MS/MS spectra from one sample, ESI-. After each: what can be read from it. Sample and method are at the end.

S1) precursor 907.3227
71.014 | 137 = C3H3O2-; 89.024 | 116 = C3H5O3-; 121.030 | 101 = C7H5O2-; 122.037 | 138 = C7H6O2-•; 136.017 | 145 = C7H4O3-•; 149.024 | 288 = C8H5O3-; 150.032 | 999 = C8H6O3-•; 151.040 | 213 = C8H7O3-; 165.055 | 975 = C9H9O3-; 166.027 | 122 = C8H6O4-•; 181.050 | 145 = C9H9O4-; 195.066 | 352 = C10H11O4-; 387.145 | 241 = C21H23O7-; 535.197 | 367; 583.218 | 928; 584.221 | 112; 697.250 | 167 = C36H41O14-; 745.271 | 415 = C37H45O16- (C6H10O5 lost)
Annotation?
[M-H]- of C43H56O21; a weak lead is COc1cc(C(O)C(CO)Oc2c(OC)cc(C3OCC4C(c5ccc(OC6OC(CO)C(O)C(O)C6O)c(OC)c5)OCC34)cc2OC)ccc1OC1OC(CO)C(O)C(O)C1O or something close to it. (p = 0.51). Energy setting: 27.5.
Ranked candidates for C43H56O21 [M-H]-: COc1cc(C(O)C(CO)Oc2c(OC)cc(C3OCC4C(c5ccc(OC6OC(CO)C(O)C(O)C6O)c(OC)c5)OCC34)cc2OC)ccc1OC1OC(CO)C(O)C(O)C1O (0.20); COc1cc(C2OCC3C(c4cc(OC)c(O)c(C(CO)C(O)c5cc(OC)c(OC6OC(CO)C(O)C(O)C6O)c(OC)c5)c4)OCC23)ccc1OC1OC(CO)C(O)C(O)C1O (0.09); none of these (0.71)

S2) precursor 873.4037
61.988 | 24; 71.014 | 55 = C3H3O2-; 72.993 | 26; 75.009 | 373 = C2H3O3-; 85.029 | 233 = C4H5O2-; 87.009 | 23; 95.014 | 29; 96.960 | 23; 99.009 | 24; 113.024 | 90 = C5H5O3-; 499.341 | 27; 613.373 | 60 = C30H58ClO10-; 675.375 | 63; 837.427 | 999 = C43H65O16- (HCl lost); 838.430 | 236
Identity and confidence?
Ion C43H66ClO16-, likely [M+Cl]- of C43H66O16; structure open. (p = 0.71). Energy setting: 27.5.

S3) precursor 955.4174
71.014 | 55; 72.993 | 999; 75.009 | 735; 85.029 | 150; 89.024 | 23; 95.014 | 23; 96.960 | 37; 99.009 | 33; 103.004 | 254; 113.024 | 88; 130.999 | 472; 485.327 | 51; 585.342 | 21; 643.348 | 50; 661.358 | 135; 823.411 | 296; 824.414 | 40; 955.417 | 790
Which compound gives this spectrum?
Small ions: 113.024 C5H5O3-, 103.004 C3H3O4-, 85.029 C4H5O2-, 75.009 C2H3O3-, 72.993 C2HO3-, 71.014 C3H3O2-. Formula: undetermined. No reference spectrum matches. Energy setting: 27.5.

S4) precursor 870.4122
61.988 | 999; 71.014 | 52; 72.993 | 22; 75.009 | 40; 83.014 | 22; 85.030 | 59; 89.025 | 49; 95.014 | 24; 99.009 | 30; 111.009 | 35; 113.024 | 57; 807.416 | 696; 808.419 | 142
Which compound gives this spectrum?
Small ions: 113.024 C5H5O3-, 85.030 C4H5O2-, 71.014 C3H3O2-. Formula: undetermined. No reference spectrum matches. Energy setting: 27.5.

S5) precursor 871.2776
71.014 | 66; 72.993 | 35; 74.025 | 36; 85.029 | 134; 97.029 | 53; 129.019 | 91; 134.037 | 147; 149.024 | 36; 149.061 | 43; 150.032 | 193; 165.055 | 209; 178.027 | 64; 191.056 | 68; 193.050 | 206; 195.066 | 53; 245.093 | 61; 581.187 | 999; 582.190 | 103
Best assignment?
Small ions: 97.029 C5H5O2-, 85.029 C4H5O2-, 71.014 C3H3O2-. Formula: undetermined. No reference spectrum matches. Energy setting: 27.5.

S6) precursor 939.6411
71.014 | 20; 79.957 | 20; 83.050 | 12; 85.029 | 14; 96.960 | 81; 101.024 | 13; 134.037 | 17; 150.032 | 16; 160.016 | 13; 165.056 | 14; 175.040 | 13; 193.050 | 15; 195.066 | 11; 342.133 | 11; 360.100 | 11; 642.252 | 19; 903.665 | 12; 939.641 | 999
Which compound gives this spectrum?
Precursor loses HCl to 903.665. Small ions: 101.024 C4H5O3-, 85.029 C4H5O2-, 83.050 C5H7O-, 71.014 C3H3O2-. Formula: undetermined. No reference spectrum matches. Energy setting: 27.5.

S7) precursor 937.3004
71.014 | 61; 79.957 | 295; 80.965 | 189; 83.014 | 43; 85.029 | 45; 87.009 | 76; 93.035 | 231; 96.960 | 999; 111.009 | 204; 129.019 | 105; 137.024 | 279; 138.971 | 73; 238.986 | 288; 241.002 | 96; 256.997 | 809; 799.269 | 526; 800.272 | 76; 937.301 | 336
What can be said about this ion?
Small ions: 137.024 C7H5O3-, 111.009 C5H3O3-, 93.035 C6H5O-, 87.009 C3H3O3-, 71.014 C3H3O2-. Often a marker: 137.024 (hydroxybenzoate), 93.035 (phenolate); isomers are possible. Formula: undetermined. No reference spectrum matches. Energy setting: 27.5.

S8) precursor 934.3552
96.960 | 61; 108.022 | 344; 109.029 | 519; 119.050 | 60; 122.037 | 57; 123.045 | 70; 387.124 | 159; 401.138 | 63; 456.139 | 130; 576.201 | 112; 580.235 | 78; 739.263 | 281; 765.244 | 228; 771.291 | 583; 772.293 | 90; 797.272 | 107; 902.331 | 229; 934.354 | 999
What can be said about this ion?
Precursor loses CH4O to 902.331. Small ions: 123.045 C7H7O2-, 119.050 C8H7O-, 109.029 C6H5O2-. Formula: undetermined. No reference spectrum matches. Energy setting: 27.5.

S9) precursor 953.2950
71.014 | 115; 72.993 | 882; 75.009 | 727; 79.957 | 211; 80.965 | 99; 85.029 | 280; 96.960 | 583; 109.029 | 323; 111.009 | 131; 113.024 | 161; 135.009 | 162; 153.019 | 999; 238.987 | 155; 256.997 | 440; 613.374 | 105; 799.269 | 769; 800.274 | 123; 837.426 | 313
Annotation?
Small ions: 113.024 C5H5O3-, 111.009 C5H3O3-, 109.029 C6H5O2-, 85.029 C4H5O2-, 75.009 C2H3O3-, 72.993 C2HO3-, 71.014 C3H3O2-. Often a marker: 113.024 (hexuronic acid or hexose fragment); isomers are possible. Formula: undetermined. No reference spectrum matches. Energy setting: 27.5.

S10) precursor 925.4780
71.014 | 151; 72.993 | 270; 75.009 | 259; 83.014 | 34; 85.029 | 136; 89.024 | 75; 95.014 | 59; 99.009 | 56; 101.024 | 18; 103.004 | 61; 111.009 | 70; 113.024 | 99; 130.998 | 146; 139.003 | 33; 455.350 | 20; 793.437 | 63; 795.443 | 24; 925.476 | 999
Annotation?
Precursor loses C5H8O4 to 793.437. Small ions: 113.024 C5H5O3-, 111.009 C5H3O3-, 103.004 C3H3O4-, 101.024 C4H5O3-, 99.009 C4H3O3-, 95.014 C5H3O2-, 89.024 C3H5O3-, 85.029 C4H5O2-, 83.014 C4H3O2-, 75.009 C2H3O3-, 72.993 C2HO3-, 71.014 C3H3O2-. Often a marker: 113.024 (hexuronic acid or hexose fragment), 89.024 (lactate); isomers are possible. Formula: undetermined. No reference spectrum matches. Energy setting: 27.5.

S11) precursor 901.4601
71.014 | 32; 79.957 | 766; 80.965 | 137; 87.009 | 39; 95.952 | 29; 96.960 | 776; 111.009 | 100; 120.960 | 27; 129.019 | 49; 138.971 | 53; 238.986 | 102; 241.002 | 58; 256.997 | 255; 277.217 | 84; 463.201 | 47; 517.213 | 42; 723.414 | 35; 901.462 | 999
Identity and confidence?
Small ions: 111.009 C5H3O3-, 87.009 C3H3O3-. Formula: undetermined. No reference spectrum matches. Energy setting: 27.5.

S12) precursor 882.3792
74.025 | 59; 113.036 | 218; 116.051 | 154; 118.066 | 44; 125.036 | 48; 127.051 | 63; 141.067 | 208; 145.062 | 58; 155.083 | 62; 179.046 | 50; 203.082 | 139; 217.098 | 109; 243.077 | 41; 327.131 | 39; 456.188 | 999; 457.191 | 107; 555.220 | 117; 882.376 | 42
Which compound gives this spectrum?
Small ions: 155.083 C7H11N2O2-, 145.062 C5H9N2O3-, 141.067 C6H9N2O2-, 127.051 C5H7N2O2-, 116.051 C8H6N-, 113.036 C4H5N2O2-, 74.025 C2H4NO2-. Formula: undetermined. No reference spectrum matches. Energy setting: 27.5.

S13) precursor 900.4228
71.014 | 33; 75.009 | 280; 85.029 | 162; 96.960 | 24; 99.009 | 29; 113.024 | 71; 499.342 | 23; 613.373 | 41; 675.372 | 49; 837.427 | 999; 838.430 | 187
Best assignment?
Small ions: 113.024 C5H5O3-, 85.029 C4H5O2-, 75.009 C2H3O3-. Formula: undetermined. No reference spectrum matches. Energy setting: 27.5.

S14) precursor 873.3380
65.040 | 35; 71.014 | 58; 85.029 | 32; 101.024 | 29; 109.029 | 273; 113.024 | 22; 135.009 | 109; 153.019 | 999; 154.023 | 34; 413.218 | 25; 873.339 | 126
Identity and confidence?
Small ions: 109.029 C6H5O2-, 71.014 C3H3O2-. Formula: undetermined. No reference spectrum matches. Energy setting: 27.5.

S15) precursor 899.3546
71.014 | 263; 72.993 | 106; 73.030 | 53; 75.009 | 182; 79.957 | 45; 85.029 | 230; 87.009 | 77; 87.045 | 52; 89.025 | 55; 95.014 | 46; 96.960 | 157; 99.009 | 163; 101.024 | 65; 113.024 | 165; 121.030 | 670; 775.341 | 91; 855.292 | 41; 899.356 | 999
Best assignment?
Small ions: 113.024 C5H5O3-, 101.024 C4H5O3-, 99.009 C4H3O3-, 95.014 C5H3O2-, 89.025 C3H5O3-, 87.045 C4H7O2-, 87.009 C3H3O3-, 85.029 C4H5O2-, 75.009 C2H3O3-, 73.030 C3H5O2-, 72.993 C2HO3-, 71.014 C3H3O2-. Often a marker: 113.024 (hexuronic acid or hexose fragment); isomers are possible. Formula: undetermined. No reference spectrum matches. Energy setting: 27.5.

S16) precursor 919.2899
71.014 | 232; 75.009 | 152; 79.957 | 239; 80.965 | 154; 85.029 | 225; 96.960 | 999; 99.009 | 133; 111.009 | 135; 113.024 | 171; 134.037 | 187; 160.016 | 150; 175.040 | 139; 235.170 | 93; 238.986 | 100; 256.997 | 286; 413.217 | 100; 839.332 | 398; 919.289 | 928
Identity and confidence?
Precursor loses SO3 to 839.332. Small ions: 113.024 C5H5O3-, 111.009 C5H3O3-, 99.009 C4H3O3-, 85.029 C4H5O2-, 75.009 C2H3O3-, 71.014 C3H3O2-. Often a marker: 113.024 (hexuronic acid or hexose fragment); isomers are possible. Formula: undetermined. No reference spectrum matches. Energy setting: 27.5.

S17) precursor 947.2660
151.004 | 85; 242.022 | 95; 243.029 | 78 = C13H7O5-; 255.030 | 38; 270.017 | 157; 271.024 | 147; 285.040 | 87 = C15H9O6-; 298.012 | 42; 299.019 | 186; 300.027 | 414 = C15H8O7-•; 313.035 | 469 = C16H9O7-; 314.043 | 239; 315.051 | 999 = C16H11O7-; 316.054 | 49; 623.161 | 100; 639.156 | 530; 640.158 | 52; 947.267 | 194 = precursor
Identity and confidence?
Ion C40H51O26-, likely [M-H]- of C40H52O26; structure open. Class: Flavonoids. (p = 0.85). Energy setting: 27.5.
Ranked candidates for C40H52O26 [M-H]-: COc1cc(-c2oc3cc(O)cc(O)c3c(=O)c2OC2OC(COC3OC(COC4OC(CO)C(O)C(O)C4O)C(O)C(O)C3OC3OC(C)C(O)C(O)C3O)C(O)C(O)C2O)ccc1O (0.14); none of these (0.86)

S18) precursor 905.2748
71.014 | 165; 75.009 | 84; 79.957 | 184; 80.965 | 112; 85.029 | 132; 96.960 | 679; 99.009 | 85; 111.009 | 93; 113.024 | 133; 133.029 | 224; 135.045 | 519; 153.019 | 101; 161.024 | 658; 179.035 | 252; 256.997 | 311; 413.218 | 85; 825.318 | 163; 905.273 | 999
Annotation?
Precursor loses SO3 to 825.318. Small ions: 113.024 C5H5O3-, 111.009 C5H3O3-, 99.009 C4H3O3-, 85.029 C4H5O2-, 75.009 C2H3O3-, 71.014 C3H3O2-. Often a marker: 113.024 (hexuronic acid or hexose fragment); isomers are possible. Formula: undetermined. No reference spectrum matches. Energy setting: 27.5.

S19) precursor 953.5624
78.959 | 480 = O3P-; 96.969 | 23; 140.012 | 48 = C2H7NO4P-; 152.996 | 95 = C3H6O5P-; 171.006 | 70 = C3H8O6P-; 196.038 | 78 = C5H11NO5P-; 214.049 | 22; 279.233 | 769 = C18H31O2-; 280.236 | 41; 476.278 | 999; 477.282 | 72
What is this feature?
Ion formula probably C46H87N2O14P2-. Class: Glycerophospholipids. (p = 0.84). Energy setting: 27.5.

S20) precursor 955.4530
71.014 | 126 = C3H3O2-; 72.993 | 90 = C2HO3-; 73.029 | 76 = C3H5O2-; 75.009 | 615 = C2H3O3-; 85.029 | 274 = C4H5O2-; 95.014 | 83 = C5H3O2-; 111.009 | 63 = C5H3O3-; 113.024 | 136 = C5H5O3-; 117.019 | 337 = C4H5O4-; 161.009 | 240 = C5H5O6-; 455.352 | 124; 569.384 | 93; 631.383 | 77; 793.438 | 547 = C42H65O14- (C5H6O6 lost); 794.438 | 102; 835.447 | 999; 836.451 | 128; 955.453 | 917 = precursor
Annotation?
Ion formula C47H71O20-; adduct and structure open. Class: Prenol lipids. (p = 0.96). Energy setting: 27.5.

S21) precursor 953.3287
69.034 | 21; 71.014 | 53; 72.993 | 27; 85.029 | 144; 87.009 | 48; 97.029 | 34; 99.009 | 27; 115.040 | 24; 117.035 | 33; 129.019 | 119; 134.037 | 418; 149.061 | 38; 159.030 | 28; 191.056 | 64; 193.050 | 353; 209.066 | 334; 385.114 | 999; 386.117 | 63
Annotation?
Small ions: 85.029 C4H5O2-, 71.014 C3H3O2-. Formula: undetermined. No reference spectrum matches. Energy setting: 27.5.

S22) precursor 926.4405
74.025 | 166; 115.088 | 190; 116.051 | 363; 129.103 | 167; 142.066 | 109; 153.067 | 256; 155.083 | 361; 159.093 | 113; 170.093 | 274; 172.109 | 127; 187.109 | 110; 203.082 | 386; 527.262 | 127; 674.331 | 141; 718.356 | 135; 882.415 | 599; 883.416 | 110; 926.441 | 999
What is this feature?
Small ions: 172.109 C7H14N3O2-, 159.093 C10H11N2-, 155.083 C7H11N2O2-, 153.067 C7H9N2O2-, 142.066 C10H8N-, 129.103 C6H13N2O-, 116.051 C8H6N-, 115.088 C5H11N2O-, 74.025 C2H4NO2-. Often a marker: 74.025 (glycinate); isomers are possible. Formula: undetermined. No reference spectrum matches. Energy setting: 27.5.

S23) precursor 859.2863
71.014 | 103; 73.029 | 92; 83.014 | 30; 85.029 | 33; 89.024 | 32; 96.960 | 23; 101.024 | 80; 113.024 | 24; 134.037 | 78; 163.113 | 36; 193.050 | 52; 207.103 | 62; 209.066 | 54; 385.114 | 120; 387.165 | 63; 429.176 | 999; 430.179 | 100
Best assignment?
Small ions: 101.024 C4H5O3-, 73.029 C3H5O2-, 71.014 C3H3O2-. Formula: undetermined. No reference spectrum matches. Energy setting: 27.5.

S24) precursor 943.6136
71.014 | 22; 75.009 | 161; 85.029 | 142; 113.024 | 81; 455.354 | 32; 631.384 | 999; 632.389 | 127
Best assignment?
Small ions: 113.024 C5H5O3-, 85.029 C4H5O2-, 75.009 C2H3O3-. Formula: undetermined. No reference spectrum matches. Energy setting: 27.5.

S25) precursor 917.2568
107.014 | 20; 151.004 | 62; 183.045 | 26; 211.040 | 25; 227.035 | 201 = C13H7O4-; 229.051 | 32; 255.030 | 588; 256.035 | 53; 257.045 | 34; 283.025 | 440; 284.032 | 670; 285.040 | 436; 446.085 | 48; 755.203 | 999 = C33H39O20- (C6H10O5 lost); 756.206 | 121
Best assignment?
[M-H]- of C39H50O25; a weak lead is CC1OC(OCC2OC(Oc3c(-c4ccc(O)cc4)oc4cc(OC5OC(CO)C(O)C(O)C5O)cc(O)c4c3=O)C(O)C(OC3OC(CO)C(O)C(O)C3O)C2O)C(O)C(O)C1O or something close to it. Class: Flavonoids. (p = 0.52). Energy setting: 27.5.

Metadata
Study organism: Bassia scoparia
MS platform: Q Exactive
Project: Reference metabolome of Bassia scoparia, several tissues, redundant spectra removed
